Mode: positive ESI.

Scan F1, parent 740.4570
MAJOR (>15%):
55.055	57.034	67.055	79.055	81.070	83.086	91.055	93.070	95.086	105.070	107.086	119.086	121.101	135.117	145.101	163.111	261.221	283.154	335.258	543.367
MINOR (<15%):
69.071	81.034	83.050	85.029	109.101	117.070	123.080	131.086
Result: Tentative composition C39H66NO12+. (p = 0.64). CE 27.5.
Peak assignments: m/z 543.367 C33H51O6+ | m/z 335.258 C21H35O3+ | m/z 283.154 C15H23O5+ | m/z 261.221 C18H29O+ | m/z 163.111 C11H15O+ | m/z 145.101 C11H13+ | m/z 135.117 C10H15+ | m/z 131.086 C10H11+ | m/z 123.080 C8H11O+ | m/z 121.101 C9H13+ | m/z 119.086 C9H11+ | m/z 117.070 C9H9+ | m/z 109.101 C8H13+ | m/z 107.086 C8H11+ | m/z 105.070 C8H9+ | m/z 95.086 C7H11+ | m/z 93.070 C7H9+ | m/z 91.055 C7H7+ | m/z 85.029 C4H5O2+ | m/z 83.086 C6H11+ | m/z 83.050 C5H7O+ | m/z 81.070 C6H9+ | m/z 81.034 C5H5O+ | m/z 79.055 C6H7+ | m/z 69.071 C5H9+ | m/z 67.055 C5H7+ | m/z 57.034 C3H5O+ | m/z 55.055 C4H7+

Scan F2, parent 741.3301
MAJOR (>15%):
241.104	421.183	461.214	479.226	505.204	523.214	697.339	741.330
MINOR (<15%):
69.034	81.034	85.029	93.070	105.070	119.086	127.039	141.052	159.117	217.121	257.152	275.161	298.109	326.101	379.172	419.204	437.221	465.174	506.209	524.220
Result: By mass alone: 159.117 C12H15+, 105.070 C8H9+, 93.070 C7H9+, 85.029 C4H5O2+. No confident formula. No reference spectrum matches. CE 27.5.

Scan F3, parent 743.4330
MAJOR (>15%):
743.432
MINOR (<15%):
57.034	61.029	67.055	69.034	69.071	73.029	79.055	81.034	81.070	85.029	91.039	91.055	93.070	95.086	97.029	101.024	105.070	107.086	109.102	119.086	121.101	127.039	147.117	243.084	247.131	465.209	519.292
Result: By mass alone: 147.117 C11H15+, 127.039 C6H7O3+, 121.101 C9H13+, 119.086 C9H11+, 109.102 C8H13+, 107.086 C8H11+, 105.070 C8H9+, 101.024 C4H5O3+, 97.029 C5H5O2+, 95.086 C7H11+, 93.070 C7H9+, 91.055 C7H7+, 91.039 C3H7O3+, 85.029 C4H5O2+, 81.070 C6H9+, 79.055 C6H7+. Commonly read as 91.055 (benzyl or tropylium), though other structures fit. No confident formula. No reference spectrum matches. CE 27.5.

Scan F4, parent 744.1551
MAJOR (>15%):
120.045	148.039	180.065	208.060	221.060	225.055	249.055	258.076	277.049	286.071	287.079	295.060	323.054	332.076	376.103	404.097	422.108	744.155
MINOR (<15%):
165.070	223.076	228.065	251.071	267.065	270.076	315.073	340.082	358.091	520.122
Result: Candidate ion formulas, none certain: C29H34N3O18S+, score 0.09. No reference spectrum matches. CE 27.5.

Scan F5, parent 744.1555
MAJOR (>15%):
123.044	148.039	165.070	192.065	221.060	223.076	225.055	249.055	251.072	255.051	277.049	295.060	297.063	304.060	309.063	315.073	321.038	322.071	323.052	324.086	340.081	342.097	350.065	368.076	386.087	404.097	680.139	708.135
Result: Precursor loses 2 H2O to 708.135, CH2O2 + H2O to 680.139. By mass alone: 123.044 C7H7O2+. No confident formula. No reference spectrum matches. CE 27.5.

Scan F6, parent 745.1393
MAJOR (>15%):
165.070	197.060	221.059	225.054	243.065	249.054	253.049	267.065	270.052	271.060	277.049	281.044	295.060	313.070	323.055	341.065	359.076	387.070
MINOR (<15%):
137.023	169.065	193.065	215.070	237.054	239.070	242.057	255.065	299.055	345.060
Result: Candidate ion formulas, none certain: C37H29O17+, score 0.85. The first would be C37H28O17 as [M+H]+. Under C37H29O17+: assigned ions: 387.070 C19H15O9+, 359.076 C18H15O8+, 345.060 C17H13O8+, 341.065 C18H13O7+, 323.055 C18H11O6+, 313.070 C17H13O6+, 299.055 C16H11O6+, 295.060 C17H11O5+, 281.044 C16H9O5+, 277.049 C17H9O4+, 271.060 C15H11O5+, 267.065 C16H11O4+, 255.065 C15H11O4+, 253.049 C15H9O4+, 249.054 C16H9O3+, 243.065 C14H11O4+, 239.070 C15H11O3+, 237.054 C15H9O3+, 225.054 C14H9O3+, 221.059 C15H9O2+, 215.070 C13H11O3+, 197.060 C13H9O2+, 193.065 C14H9O+, 169.065 C12H9O+, 165.070 C13H9+, 137.023 C7H5O3+. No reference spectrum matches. CE 27.5.

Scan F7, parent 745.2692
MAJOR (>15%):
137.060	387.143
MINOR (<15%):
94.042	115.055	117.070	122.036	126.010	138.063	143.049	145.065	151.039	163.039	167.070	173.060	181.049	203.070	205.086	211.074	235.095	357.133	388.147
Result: Candidate ion formulas, none certain: C37H45O16+, score 0.78. The first would be C37H44O16 as [M+H]+. Under C37H45O16+: assigned ions: 387.143 C21H23O7+, 357.133 C20H21O6+, 181.049 C9H9O4+, 167.070 C9H11O3+, 137.060 C8H9O2+. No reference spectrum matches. CE 27.5.

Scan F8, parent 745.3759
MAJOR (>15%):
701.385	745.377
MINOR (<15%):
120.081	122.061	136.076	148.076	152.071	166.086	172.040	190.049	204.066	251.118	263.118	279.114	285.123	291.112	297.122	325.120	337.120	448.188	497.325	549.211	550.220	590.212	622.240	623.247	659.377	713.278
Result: Precursor loses C3H2O3 to 659.377. By mass alone: 152.071 C8H10NO2+, 148.076 C9H10NO+, 136.076 C8H10NO+, 122.061 C7H8NO+, 120.081 C8H10N+. Commonly read as 136.076 (tyrosine immonium), though other structures fit. No confident formula. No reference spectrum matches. CE 27.5.
